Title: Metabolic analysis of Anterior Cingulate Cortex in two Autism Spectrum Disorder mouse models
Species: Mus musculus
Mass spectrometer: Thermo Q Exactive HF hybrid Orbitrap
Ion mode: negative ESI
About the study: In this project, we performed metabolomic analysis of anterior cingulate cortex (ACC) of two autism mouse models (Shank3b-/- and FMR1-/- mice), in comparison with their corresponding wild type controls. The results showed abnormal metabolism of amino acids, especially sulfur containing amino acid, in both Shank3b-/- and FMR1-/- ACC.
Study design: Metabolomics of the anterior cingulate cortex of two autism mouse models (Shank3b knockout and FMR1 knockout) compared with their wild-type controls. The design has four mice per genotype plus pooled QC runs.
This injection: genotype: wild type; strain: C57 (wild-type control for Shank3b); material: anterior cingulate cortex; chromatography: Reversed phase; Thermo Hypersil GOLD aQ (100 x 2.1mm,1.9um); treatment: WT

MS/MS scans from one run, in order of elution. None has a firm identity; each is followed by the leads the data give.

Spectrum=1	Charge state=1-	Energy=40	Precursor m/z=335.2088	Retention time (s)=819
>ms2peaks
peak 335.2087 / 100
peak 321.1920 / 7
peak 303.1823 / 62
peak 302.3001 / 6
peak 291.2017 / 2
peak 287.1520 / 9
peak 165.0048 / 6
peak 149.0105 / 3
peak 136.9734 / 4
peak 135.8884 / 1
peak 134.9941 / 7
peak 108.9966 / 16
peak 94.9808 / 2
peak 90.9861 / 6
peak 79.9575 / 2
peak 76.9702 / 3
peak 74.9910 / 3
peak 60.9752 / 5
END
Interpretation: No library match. Ranked ion formulas (unconfirmed): C16H31O7-, score 0.85. If right, neutral C16H32O7, [M-H]-. Assuming C16H31O7-: assigned ions: 321.1920 C15H29O7-, 303.1823 C15H27O6-, 165.0048 C4H5O7-, 149.0105 C4H5O6-, 136.9734 C2HO7-, 134.9941 C3H3O6-. Losses from the precursor: CH4O to 303.1823.

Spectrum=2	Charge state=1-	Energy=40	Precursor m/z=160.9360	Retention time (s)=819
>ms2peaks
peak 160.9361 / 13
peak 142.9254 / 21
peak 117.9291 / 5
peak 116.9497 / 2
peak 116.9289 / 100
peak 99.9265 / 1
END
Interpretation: Reads as inorganic or metal-containing ion. Confidence 0.80.

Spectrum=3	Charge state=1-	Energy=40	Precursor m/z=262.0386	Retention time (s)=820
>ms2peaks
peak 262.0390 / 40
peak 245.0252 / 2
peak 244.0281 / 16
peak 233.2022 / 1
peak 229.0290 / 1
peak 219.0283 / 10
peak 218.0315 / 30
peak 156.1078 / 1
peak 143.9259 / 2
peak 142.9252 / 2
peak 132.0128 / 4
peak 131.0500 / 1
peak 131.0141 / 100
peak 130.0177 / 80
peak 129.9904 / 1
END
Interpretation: Reads as metal adduct ion. Confidence 0.60.

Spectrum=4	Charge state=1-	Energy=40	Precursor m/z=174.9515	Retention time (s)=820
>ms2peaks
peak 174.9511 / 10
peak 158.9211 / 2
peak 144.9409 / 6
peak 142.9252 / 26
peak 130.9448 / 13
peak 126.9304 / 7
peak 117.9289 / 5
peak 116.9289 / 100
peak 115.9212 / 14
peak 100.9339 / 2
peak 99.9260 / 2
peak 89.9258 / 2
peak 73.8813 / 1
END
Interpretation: Reads as inorganic or metal-containing ion. Confidence 0.80.

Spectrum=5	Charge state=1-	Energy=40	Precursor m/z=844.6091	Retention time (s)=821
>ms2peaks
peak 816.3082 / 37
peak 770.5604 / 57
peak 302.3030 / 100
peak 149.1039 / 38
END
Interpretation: Tentative composition C46H87NO10P-. Much of the strong signal is not assigned to this ion.

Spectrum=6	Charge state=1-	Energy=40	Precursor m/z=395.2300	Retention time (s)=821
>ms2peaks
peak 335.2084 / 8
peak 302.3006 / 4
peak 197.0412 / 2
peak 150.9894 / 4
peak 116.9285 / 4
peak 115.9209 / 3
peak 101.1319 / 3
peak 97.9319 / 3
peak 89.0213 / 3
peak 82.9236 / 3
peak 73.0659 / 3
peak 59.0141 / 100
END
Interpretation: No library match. Ranked ion formulas (unconfirmed): C18H35O9-, score 0.75. Assuming C18H35O9-: assigned ions: 335.2084 C16H31O7-, 59.0141 C2H3O2-.

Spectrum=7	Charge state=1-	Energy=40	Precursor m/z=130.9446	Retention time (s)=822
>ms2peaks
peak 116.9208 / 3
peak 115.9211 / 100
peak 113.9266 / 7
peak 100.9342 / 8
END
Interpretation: Reads as inorganic or metal-containing ion. Confidence 0.80.

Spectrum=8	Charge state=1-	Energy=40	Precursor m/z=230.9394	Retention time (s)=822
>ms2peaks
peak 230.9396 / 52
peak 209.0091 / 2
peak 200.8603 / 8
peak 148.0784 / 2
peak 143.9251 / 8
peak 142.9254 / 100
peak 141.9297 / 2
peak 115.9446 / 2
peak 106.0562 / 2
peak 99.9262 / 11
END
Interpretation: Reads as inorganic or metal-containing ion. Confidence 0.80.

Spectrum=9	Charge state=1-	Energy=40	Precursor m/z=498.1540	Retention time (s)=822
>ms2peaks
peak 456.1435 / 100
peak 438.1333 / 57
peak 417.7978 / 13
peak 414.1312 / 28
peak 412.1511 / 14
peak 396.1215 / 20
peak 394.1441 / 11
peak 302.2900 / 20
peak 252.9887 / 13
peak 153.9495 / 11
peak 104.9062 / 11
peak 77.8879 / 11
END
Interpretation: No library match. No confident formula. Losses from the precursor: C2H2O to 456.1435, C2H4O2 to 438.1333.

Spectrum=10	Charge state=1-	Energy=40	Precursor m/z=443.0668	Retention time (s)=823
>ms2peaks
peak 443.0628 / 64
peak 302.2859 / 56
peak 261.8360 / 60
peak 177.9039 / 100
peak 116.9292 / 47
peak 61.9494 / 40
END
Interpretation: Reads as inorganic or metal-containing ion. Confidence 0.80.

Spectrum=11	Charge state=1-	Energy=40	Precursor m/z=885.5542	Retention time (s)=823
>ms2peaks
peak 885.5433 / 100 (C47H82O13P- (precursor))
peak 641.4966 / 31 (C44H65O3-)
peak 502.6533 / 27
peak 283.2651 / 37 (C18H35O2-)
peak 124.0071 / 28
peak 78.9592 / 38 (O3P-)
END
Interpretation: Likely formula C47H83O13P ([M-H]-, ion C47H82O13P-). This scan alone may not settle the call. Confidence 0.73.

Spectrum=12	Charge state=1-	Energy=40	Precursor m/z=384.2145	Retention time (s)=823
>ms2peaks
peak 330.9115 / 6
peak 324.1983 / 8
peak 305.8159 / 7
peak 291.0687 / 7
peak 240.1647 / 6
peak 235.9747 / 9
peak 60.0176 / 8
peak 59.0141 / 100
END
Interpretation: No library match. Ranked ion formulas (unconfirmed): C18H30N3O6-, score 0.09.

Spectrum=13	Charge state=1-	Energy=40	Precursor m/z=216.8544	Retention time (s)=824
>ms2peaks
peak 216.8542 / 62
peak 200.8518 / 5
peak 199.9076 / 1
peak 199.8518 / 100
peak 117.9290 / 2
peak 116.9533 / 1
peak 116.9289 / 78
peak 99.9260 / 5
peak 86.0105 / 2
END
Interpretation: Reads as inorganic or metal-containing ion. Confidence 0.80.

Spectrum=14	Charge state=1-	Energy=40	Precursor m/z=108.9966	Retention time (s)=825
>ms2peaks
peak 108.9963 / 24 (C2H5O3S- (precursor))
peak 94.9809 / 28 (CH3O3S-)
peak 90.8629 / 7
peak 82.0402 / 7
peak 76.9704 / 100 (CHO2S-)
END
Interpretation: Likely formula C2H6O3S ([M-H]-, ion C2H5O3S-). This scan alone may not settle the call. Confidence 0.83.
Candidates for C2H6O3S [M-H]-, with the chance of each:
- C=S(=O)(O)OC: 22%
- Methyl methanesulfonate, COS(C)(=O)=O: 4%
- Ethanesulfonic acid, CCS(=O)(=O)O: 3%
- something else: 71%

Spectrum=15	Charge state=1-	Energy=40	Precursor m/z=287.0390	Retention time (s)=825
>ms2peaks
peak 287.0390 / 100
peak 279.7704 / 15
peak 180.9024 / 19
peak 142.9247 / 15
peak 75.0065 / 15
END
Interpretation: Reads as inorganic or metal-containing ion. Confidence 0.65.

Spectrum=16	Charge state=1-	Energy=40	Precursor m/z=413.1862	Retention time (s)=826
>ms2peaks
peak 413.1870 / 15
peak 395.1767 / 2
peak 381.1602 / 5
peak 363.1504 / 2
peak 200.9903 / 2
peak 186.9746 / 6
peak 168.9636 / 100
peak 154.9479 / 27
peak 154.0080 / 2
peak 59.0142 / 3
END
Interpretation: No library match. Ranked ion formulas (unconfirmed): C17H33O9S-, score 0.27.
